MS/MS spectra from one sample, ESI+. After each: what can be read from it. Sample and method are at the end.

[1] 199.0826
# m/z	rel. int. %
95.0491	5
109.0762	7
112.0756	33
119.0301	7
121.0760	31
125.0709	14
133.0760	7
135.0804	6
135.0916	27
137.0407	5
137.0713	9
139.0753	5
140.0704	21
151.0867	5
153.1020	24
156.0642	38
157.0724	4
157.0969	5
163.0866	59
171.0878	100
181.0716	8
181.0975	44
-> C7H11N4O3+; most likely C7H10N4O3 as [M+H]+. No structure assigned. Retention 0.5 min.

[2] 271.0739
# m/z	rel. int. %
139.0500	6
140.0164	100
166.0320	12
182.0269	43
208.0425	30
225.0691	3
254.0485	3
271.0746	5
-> Likely 3-(Cystein-S-yl)paracetamol, CC(=O)Nc1ccc(O)c(SCC(N)C(=O)O)c1 (C11H14N2O4S, [M+H]+). Class: Carboxylic acids and derivatives. Retention 0.5 min.
Possible structures for C11H14N2O4S [M+H]+ (probability): 3-(Cystein-S-yl)paracetamol, CC(=O)Nc1ccc(O)c(SCC(N)C(=O)O)c1, p=74%; CC(=O)Nc1ccc(O)cc1SCC(N)C(=O)O, p=4%; none of these, p=22%
Peak formulas, by exact mass: 271.0746: C11H15N2O4S+ (precursor); 208.0425: C10H10NO2S+; 182.0269: C8H8NO2S+ (piece *Sc1cc(NC(C)=O)ccc1O); 166.0320: C8H8NOS+; 140.0164: C6H6NOS+; 139.0500: C6H7N2O2+

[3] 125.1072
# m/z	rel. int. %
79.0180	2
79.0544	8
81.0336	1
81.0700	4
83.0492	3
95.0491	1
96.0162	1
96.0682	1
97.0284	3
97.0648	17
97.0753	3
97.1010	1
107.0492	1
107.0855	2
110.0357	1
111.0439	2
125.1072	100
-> Ion formula probably C7H13N2+. May be an in-source fragment. Retention 0.7 min.

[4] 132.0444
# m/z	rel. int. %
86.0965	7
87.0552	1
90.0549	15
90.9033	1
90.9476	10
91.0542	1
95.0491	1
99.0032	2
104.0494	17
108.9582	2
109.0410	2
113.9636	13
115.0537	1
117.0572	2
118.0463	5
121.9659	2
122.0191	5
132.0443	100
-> Ion formula probably C8H6NO+. The call may need more than this one scan. Retention 0.8 min.

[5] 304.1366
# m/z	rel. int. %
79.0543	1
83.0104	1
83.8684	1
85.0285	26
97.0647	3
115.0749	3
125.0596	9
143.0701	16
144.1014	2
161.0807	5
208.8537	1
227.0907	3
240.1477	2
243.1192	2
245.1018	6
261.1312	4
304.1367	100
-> C11H23NNaO7+; most likely C11H23NO7 as [M+Na]+. No structure assigned. Another ion of the same compound would help confirm this. Retention 1.2 min.
Peak formulas, by exact mass: 304.1367: C11H23NNaO7+ (precursor); 261.1312: C10H22NaO6+; 245.1018: C11H17O6+; 227.0907: C11H15O5+; 161.0807: C7H13O4+; 144.1014: C7H14NO2+; 143.0701: C7H11O3+; 125.0596: C7H9O2+; 115.0749: C6H11O2+; 97.0647: C6H9O+; 85.0285: C4H5O2+; 83.0104: C2H4NaO2+; 79.0543: C6H7+

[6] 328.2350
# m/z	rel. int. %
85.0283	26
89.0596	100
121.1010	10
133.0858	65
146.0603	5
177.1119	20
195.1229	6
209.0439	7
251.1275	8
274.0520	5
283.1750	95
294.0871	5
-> Small ions: 121.1010 C9H13+, 89.0596 C4H9O2+, 85.0283 C4H5O2+. Commonly read as 89.0596 (polyethylene glycol unit), though other structures fit. Retention 1.3 min.

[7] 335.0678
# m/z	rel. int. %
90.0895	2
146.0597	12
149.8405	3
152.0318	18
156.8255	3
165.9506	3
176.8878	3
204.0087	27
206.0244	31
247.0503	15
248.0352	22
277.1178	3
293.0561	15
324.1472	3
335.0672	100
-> Likely Acetaminophen mercapturate, CC(=O)Nc1ccc(O)c(SCC(NC(C)=O)C(=O)O)c1 (C13H16N2O5S, [M+Na]+). Class: Carboxylic acids and derivatives. Retention 1.4 min.
Possible structures for C13H16N2O5S [M+Na]+ (probability): Acetaminophen mercapturate, CC(=O)Nc1ccc(O)c(SCC(NC(C)=O)C(=O)O)c1, p=72%; none of these, p=28%
Peak formulas, by exact mass: 335.0672: C13H16N2NaO5S+ (precursor); 293.0561: C11H14N2NaO4S+; 248.0352: C10H11NNaO3S+; 247.0503: C10H12N2NaO2S+; 206.0244: C8H9NNaO2S+; 204.0087: C8H7NNaO2S+; 152.0318: C5H7NNaO3+; 146.0597: C9H8NO+

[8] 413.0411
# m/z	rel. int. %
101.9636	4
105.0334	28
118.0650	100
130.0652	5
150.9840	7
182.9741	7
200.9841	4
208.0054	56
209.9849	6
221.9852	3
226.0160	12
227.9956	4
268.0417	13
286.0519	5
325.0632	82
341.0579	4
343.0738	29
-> Reads as iron adduct ion (FeC18H17N2O6+). Retention 1.4 min.

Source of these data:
Organism listed for the study: Homo sapiens
Acquired on: Q Exactive
Material: surface swab
Extract: ethanol
Setting: house
Study: Homechem LCMS data
Repository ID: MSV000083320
